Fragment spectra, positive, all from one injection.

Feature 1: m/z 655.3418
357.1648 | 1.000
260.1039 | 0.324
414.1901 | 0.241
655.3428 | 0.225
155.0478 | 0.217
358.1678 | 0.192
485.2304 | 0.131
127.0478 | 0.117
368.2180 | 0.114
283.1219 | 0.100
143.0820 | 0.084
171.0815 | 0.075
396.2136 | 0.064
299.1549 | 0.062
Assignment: Ranked ion formulas (unconfirmed): C39H47N2O7+ (score 0.09, explains 95%). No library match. Elutes at 2.4 min.

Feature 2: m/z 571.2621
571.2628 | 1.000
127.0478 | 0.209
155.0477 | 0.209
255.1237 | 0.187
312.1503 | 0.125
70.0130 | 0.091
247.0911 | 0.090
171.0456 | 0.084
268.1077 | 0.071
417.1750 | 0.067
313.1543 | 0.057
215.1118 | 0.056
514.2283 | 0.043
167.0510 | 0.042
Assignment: No confident formula. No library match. Elutes at 1.7 min.

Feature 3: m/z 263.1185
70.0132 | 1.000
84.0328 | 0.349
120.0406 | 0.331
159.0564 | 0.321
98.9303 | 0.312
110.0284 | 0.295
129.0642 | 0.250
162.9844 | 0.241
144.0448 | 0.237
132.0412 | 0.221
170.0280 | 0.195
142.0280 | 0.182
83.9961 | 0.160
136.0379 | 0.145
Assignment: No confident formula. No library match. Elutes at 1.1 min.

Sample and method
Organism: Paenibacillus peoriae
Instrument: impact HD
Medium: DSMZ medium 514
Extract: methanol
Strain: DSM 8320
Setting: growth temperature 28 C
Data set: Untargeted LC-MS/MS bacterial exometabolome
Repository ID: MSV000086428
